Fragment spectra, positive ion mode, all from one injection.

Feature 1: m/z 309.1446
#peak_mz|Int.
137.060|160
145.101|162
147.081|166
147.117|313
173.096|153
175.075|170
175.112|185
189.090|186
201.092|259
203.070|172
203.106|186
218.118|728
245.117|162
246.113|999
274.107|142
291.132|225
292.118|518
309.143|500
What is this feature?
Neutral losses: NH3 to 292.118, H2O + NH3 to 274.107. Low-mass fragments fit 147.117 C11H15+, 145.101 C11H13+. It comes off at 3.1 min.

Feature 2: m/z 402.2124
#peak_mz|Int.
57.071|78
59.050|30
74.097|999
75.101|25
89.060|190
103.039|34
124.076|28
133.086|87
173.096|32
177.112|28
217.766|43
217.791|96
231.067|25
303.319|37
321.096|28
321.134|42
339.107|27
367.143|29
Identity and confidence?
Tentative formulas, best first: C19H32NO8+, score 0.56. Under C19H32NO8+: main product ions: 321.134 C17H21O6+, 133.086 C6H13O3+, 89.060 C4H9O2+, 57.071 C4H9+. It comes off at 3.2 min.

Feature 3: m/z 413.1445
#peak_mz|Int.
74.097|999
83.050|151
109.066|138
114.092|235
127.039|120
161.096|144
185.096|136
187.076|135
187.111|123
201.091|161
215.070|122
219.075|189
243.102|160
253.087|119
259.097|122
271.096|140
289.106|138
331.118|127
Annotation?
Best ion formula, uncertain: C19H25O10+. It comes off at 3.5 min.
Assigned peaks: 83.050 C5H7O+; 109.066 C7H9O+; 127.039 C6H7O3+; 161.096 C11H13O+; 185.096 C13H13O+; 187.076 C12H11O2+; 201.091 C13H13O2+; 215.070 C13H11O3+ loss of C6H14O7; 243.102 C15H15O3+ loss of C4H10O7; 253.087 C16H13O3+ loss of C3H12O7; 259.097 C15H15O4+ loss of C4H10O6; 331.118 C18H19O6+ loss of CH6O4

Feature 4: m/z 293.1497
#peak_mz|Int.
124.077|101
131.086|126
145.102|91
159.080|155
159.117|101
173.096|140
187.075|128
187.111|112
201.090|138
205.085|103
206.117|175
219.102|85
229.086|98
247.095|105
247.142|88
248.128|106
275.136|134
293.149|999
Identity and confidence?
Best ion formula, uncertain: C15H21N2O4+. A better scan would help confirm this. It comes off at 3.2 min.
Assigned peaks: 124.077 C7H10NO+ loss of C8H11NO3; 131.086 C10H11+ loss of C5H10N2O4; 145.102 C11H13+ loss of C4H8N2O4; 159.080 C11H11O+ loss of C4H10N2O3; 159.117 C12H15+ loss of C3H6N2O4; 173.096 C12H13O+ loss of C3H8N2O3; 187.075 C12H11O2+ loss of C3H10N2O2; 219.102 C13H15O3+ loss of C2H6N2O; 229.086 C14H13O3+ loss of CH8N2O; 293.149 C15H21N2O4+ precursor

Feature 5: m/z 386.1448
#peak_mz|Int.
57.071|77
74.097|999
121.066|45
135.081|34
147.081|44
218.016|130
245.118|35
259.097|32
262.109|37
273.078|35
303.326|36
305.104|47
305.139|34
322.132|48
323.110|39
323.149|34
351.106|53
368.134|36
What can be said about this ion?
Best ion formula, uncertain: C17H24NO9+. A better scan would help confirm this. It comes off at 3.4 min.
Assigned peaks: 57.071 C4H9+; 74.097 C4H12N+; 121.066 C8H9O+; 147.081 C10H11O+; 305.104 C16H17O6+ loss of CH7NO3

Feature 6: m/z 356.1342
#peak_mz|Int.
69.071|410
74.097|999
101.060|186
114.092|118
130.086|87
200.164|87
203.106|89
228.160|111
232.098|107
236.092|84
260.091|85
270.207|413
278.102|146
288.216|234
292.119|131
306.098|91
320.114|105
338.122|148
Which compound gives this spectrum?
Best ion formula, uncertain: C16H22NO8+. It comes off at 3.1 min.
Assigned peaks: 69.071 C5H9+; 74.097 C4H12N+; 101.060 C5H9O2+; 114.092 C6H12NO+; 130.086 C6H12NO2+; 203.106 C13H15O2+ loss of C3H7NO6; 232.098 C13H14NO3+ loss of C3H8O5; 236.092 C12H14NO4+ loss of C4H8O4; 292.119 C15H18NO5+ loss of CH2O2 + H2O; 306.098 C15H16NO6+ loss of CH6O2; 320.114 C16H18NO6+ loss of 2 H2O

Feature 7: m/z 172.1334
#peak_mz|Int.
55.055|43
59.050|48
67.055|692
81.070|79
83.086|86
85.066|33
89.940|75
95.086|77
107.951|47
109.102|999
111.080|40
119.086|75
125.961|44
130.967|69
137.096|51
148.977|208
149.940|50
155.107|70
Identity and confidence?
C9H18NO2+; most likely C9H14O2 as [M+NH4]+. No structure assigned. It comes off at 3.5 min.
Assigned peaks: 55.055 C4H7+ loss of C5H11NO2; 59.050 C3H7O+ loss of C6H11NO; 67.055 C5H7+ loss of C4H11NO2; 81.070 C6H9+ loss of C3H9NO2; 83.086 C6H11+ loss of C3H7NO2; 95.086 C7H11+ loss of C2H7NO2; 109.102 C8H13+ loss of CH5NO2; 111.080 C7H11O+ loss of C2H7NO; 119.086 C9H11+ loss of 2 H2O + NH3; 137.096 C9H13O+ loss of H2O + NH3; 155.107 C9H15O2+ loss of NH3

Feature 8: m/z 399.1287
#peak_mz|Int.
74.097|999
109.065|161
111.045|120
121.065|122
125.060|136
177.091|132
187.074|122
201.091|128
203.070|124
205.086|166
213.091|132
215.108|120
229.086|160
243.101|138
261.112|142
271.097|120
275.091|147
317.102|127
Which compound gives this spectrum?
C18H23O10+; most likely C18H22O10 as [M+H]+. No structure assigned. It comes off at 3.4 min.
Assigned peaks: 109.065 C7H9O+; 111.045 C6H7O2+; 121.065 C8H9O+; 125.060 C7H9O2+; 177.091 C11H13O2+; 201.091 C13H13O2+ loss of C5H10O8; 203.070 C12H11O3+ loss of C6H12O7; 205.086 C12H13O3+ loss of C6H10O7; 215.108 C14H15O2+ loss of C4H8O8; 271.097 C16H15O4+ loss of C2H8O6; 317.102 C17H17O6+ loss of CH6O4

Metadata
Source given for the study: environmental samples
Mass spectrometer: Q Exactive HF
Preparation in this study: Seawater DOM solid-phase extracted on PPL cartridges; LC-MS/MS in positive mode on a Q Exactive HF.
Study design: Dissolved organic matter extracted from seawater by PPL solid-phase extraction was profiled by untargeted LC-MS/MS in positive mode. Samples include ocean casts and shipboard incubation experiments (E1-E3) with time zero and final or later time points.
Sample: extract: PPL solid-phase extraction; setting: ocean cast 43; material: seawater dissolved organic matter; method: LC-MS/MS positive mode, Q Exactive HF
Project: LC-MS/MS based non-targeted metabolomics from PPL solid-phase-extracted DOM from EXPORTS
